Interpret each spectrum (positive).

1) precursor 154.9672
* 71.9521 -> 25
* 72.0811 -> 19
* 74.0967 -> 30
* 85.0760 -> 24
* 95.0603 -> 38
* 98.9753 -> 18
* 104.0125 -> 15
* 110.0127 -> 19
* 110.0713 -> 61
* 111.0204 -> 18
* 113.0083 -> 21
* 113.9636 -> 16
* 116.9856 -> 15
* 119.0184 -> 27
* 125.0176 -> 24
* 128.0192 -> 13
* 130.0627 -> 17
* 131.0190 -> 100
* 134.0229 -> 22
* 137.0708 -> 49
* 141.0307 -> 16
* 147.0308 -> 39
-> No confident formula. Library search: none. Retention 0.2 min.

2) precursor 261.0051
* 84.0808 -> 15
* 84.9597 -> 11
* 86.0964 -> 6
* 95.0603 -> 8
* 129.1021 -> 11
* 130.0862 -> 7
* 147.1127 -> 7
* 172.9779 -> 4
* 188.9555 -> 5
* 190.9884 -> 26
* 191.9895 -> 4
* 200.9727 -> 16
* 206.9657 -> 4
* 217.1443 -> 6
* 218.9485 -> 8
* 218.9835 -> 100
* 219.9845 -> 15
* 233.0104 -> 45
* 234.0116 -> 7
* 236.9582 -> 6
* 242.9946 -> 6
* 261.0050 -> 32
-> Likely inorganic or metal-containing ion. Confidence 0.80. Retention 0.3 min.

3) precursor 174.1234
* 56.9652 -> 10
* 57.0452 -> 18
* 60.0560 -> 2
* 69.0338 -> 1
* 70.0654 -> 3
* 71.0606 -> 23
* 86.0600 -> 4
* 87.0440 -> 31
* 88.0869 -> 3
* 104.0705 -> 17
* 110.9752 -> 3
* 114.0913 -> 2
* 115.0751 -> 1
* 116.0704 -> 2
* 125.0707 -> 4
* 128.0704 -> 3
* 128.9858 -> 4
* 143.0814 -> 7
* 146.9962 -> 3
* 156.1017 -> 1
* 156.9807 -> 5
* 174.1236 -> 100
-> Losses from the precursor: CH5N to 143.0814. Likely formula C7H15N3O2 ([M+H]+, ion C7H16N3O2+). Class: Carboxylic acids and derivatives. Confidence 0.90. Retention 0.4 min.
Structure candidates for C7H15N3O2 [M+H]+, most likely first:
  21% CN=C(NC)NCCCC(=O)O (in silico)
  79% none of these

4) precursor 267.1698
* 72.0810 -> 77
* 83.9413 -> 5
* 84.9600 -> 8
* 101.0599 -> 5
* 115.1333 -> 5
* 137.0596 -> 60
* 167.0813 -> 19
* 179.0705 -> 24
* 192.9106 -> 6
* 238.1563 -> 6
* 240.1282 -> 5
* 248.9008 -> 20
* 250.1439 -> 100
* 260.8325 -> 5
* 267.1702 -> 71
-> Losses from the precursor: NH3 to 250.1439. [M+H]+ of C14H22N2O3, probably COc1cc(CCC(=O)NCCCCN)ccc1O. Class: Phenols. Confidence 0.75. Retention 0.8 min.
Structure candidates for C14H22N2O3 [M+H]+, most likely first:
  75% COc1cc(CCC(=O)NCCCCN)ccc1O
  25% none of these

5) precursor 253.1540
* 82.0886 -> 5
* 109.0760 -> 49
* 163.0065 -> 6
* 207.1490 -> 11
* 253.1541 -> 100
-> Losses from the precursor: CH2O2 to 207.1490. Likely formula C13H20N2O3 ([M+H]+, ion C13H21N2O3+). Confidence 0.70. Retention 1.0 min.

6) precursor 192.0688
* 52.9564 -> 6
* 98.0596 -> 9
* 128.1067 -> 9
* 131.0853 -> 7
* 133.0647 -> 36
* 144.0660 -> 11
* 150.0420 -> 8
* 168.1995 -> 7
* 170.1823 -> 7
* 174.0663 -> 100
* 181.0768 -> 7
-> Losses from the precursor: CH4S to 144.0660. Likely formula C7H13NO3S ([M+H]+, ion C7H14NO3S+). Some main peaks are unassigned, so the spectrum may be mixed. Retention 1.0 min.

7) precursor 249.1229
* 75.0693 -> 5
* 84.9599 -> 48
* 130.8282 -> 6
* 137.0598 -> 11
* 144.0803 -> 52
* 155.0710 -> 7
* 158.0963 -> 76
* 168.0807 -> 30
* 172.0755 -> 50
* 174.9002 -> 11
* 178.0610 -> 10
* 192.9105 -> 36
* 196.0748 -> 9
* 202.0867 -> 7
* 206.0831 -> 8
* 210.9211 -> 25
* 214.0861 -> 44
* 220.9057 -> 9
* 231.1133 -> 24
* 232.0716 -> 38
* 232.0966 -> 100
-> Losses from the precursor: NH3 to 232.0966, H2O to 231.1133, H2O + NH3 to 214.0861. Likely formula C13H16N2O3 ([M+H]+, ion C13H17N2O3+). Confidence 0.76. Retention 1.0 min.
Structure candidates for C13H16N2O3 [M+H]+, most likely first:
  19% 2-amino-3-[2-(2-hydroxyethyl)-1H-indol-3-yl]propanoic acid, NC(Cc1c(CCO)[nH]c2ccccc12)C(=O)O
  3% NC(CC12OCCC1Nc1ccccc12)C(=O)O
  3% NC(CC12CCOC1Nc1ccccc12)C(=O)O
  75% none of these

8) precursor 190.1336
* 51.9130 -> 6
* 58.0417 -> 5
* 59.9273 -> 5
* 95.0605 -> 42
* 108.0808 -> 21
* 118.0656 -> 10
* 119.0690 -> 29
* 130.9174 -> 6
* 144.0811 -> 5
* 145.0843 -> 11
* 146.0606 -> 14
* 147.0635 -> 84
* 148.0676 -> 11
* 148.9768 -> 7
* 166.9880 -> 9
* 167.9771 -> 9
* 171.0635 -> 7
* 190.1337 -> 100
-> Best ion formula, uncertain: C11H16N3+. A better scan would help confirm this. Retention 1.1 min.

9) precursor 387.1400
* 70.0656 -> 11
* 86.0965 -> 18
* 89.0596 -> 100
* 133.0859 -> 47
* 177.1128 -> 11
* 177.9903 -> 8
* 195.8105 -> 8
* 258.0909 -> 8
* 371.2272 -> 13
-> By mass alone: 133.0859 C6H13O3+, 89.0596 C4H9O2+, 86.0965 C5H12N+, 70.0656 C4H8N+. Commonly read as 133.0859 (polyethylene glycol unit), 89.0596 (polyethylene glycol unit), 86.0965 (leucine or isoleucine immonium), though other structures fit. No confident formula. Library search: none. Retention 2.4 min.

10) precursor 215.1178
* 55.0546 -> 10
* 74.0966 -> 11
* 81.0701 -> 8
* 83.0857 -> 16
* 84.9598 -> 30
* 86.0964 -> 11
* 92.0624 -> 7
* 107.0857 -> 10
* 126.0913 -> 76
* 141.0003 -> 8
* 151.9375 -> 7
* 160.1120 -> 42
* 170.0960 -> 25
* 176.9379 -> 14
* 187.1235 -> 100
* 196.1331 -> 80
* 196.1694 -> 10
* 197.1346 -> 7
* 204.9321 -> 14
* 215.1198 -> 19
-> Losses from the precursor: CO to 187.1235, CH3NO to 170.0960. The ion is C13H15N2O+. A better scan would help confirm this. Confidence 0.95. Retention 2.8 min.

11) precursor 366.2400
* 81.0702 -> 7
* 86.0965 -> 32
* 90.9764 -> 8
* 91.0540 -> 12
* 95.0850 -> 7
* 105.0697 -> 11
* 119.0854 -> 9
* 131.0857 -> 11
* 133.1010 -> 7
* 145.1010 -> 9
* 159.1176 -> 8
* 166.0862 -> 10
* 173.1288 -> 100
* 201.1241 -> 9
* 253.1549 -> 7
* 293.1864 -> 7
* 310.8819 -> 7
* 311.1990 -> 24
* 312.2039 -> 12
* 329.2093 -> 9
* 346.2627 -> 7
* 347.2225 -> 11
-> By mass alone: 173.1288 C8H17N2O2+, 131.0857 C10H11+, 105.0697 C8H9+, 91.0540 C7H7+, 86.0965 C5H12N+. Commonly read as 86.0965 (leucine or isoleucine immonium), though other structures fit. No confident formula. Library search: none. Retention 2.9 min.

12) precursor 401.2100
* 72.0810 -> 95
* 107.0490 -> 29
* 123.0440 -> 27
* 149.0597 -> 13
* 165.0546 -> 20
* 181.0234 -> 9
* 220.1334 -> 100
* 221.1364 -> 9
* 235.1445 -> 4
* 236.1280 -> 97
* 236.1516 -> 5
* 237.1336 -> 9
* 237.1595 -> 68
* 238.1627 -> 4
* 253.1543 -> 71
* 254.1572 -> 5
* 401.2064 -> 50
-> By mass alone: 123.0440 C7H7O2+, 107.0490 C7H7O+, 72.0810 C4H10N+. Tentative formulas, best first: C19H33N2O5S+ (91% of fragment height). If right, neutral C19H32N2O5S, [M+H]+. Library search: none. Retention 3.0 min.

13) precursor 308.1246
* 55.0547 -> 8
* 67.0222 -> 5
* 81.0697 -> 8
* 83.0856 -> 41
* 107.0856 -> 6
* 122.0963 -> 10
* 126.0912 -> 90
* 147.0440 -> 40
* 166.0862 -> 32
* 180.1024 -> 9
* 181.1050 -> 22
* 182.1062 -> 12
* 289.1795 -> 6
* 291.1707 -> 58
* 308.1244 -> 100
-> [M+Na]+ of C17H19NO3; best candidate, uncertain: 3-(4-hydroxyphenyl)-N-[2-(4-hydroxyphenyl)ethyl]propanamide, O=C(CCc1ccc(O)cc1)NCCc1ccc(O)cc1. This ion alone may not settle the call. Confidence 0.58. Retention 3.3 min.

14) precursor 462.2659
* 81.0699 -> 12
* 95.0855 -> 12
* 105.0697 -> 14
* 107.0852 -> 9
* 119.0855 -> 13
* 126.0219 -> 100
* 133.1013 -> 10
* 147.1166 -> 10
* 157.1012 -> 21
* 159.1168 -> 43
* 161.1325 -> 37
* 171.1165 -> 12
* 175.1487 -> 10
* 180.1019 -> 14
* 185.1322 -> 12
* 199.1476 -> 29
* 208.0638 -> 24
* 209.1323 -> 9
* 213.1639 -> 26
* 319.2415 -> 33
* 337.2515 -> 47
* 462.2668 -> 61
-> Best ion formula, uncertain: C26H40NO4S+. Confidence 0.64. Retention 3.7 min.

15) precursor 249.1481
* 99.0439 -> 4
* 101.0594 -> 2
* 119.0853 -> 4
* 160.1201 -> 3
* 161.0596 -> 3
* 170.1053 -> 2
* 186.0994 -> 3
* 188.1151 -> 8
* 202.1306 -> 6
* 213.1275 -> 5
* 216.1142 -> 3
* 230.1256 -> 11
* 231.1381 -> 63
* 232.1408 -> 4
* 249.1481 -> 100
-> Losses from the precursor: H2O to 231.1381. Likely formula C15H20O3 ([M+H]+, ion C15H21O3+). Confidence 0.74. Retention 4.0 min.
Structure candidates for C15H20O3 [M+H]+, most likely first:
  12% Atractylenolide III, C=C1CCCC2(C)CC3(O)OC(=O)C(C)=C3CC12
  88% none of these

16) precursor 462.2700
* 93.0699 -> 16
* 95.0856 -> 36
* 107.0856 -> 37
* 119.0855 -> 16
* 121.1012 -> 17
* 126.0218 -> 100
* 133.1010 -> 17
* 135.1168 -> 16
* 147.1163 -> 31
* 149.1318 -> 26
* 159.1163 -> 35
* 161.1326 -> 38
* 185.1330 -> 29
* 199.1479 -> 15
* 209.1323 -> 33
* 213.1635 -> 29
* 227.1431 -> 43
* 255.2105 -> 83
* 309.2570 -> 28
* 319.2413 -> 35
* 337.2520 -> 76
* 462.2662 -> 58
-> By mass alone: 161.1326 C12H17+, 159.1163 C12H15+, 147.1163 C11H15+, 107.0856 C8H11+, 95.0856 C7H11+. No confident formula. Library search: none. Retention 4.2 min.

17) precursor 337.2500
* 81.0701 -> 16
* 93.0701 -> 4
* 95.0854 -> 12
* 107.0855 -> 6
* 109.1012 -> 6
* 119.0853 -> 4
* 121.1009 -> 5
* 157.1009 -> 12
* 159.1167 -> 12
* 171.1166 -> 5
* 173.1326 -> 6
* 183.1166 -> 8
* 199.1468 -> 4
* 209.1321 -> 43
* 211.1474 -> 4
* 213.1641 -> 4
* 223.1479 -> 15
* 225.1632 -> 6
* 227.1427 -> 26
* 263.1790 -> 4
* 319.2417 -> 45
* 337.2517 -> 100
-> Best ion formula, uncertain: C24H33O+. Confidence 0.84. Retention 4.3 min.

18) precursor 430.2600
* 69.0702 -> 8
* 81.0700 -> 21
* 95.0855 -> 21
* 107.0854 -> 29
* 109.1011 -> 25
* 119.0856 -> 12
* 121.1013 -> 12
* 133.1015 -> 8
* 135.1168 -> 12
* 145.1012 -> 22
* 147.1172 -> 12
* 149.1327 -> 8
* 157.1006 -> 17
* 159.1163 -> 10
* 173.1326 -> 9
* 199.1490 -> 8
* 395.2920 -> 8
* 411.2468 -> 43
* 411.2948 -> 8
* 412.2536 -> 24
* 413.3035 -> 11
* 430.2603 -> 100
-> By mass alone: 145.1012 C11H13+, 109.1011 C8H13+, 107.0854 C8H11+, 95.0855 C7H11+, 81.0700 C6H9+. No confident formula. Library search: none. Retention 4.4 min.

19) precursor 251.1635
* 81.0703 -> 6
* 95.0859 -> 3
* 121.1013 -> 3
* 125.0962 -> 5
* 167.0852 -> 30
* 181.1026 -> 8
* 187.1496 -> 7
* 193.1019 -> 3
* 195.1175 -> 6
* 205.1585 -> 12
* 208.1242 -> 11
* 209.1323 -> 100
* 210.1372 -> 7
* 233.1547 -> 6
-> Losses from the precursor: CH2O2 to 205.1585. Likely formula C15H22O3 ([M+H]+, ion C15H23O3+). Retention 4.5 min.

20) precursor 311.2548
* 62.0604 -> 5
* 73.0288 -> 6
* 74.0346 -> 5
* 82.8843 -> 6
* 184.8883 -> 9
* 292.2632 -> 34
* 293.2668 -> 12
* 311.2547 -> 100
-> By mass alone: 73.0288 C3H5O2+, 62.0604 C2H8NO+. No confident formula. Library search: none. Retention 7.0 min.

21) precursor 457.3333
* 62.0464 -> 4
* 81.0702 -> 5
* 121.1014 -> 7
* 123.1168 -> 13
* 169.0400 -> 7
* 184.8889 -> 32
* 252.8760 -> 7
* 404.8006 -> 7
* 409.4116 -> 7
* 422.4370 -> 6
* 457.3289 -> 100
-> By mass alone: 123.1168 C9H15+, 121.1014 C9H13+, 81.0702 C6H9+. No confident formula. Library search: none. Retention 7.1 min.

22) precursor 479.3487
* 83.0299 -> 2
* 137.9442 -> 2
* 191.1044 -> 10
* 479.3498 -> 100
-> Best ion formula, uncertain: C30H48NaO3+. Confidence 0.68. Retention 7.8 min.

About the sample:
Organism: Rattus norvegicus
Acquired on: Q Exactive
Preparation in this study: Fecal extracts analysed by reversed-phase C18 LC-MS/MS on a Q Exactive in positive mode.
Setting: normal light-dark cycle
Treatment: prebiotic diet
Material: feces
Project: ONR Primary - Rat - fecal
Tags: ONR, Stool, metabolomics, sleep, GNPS
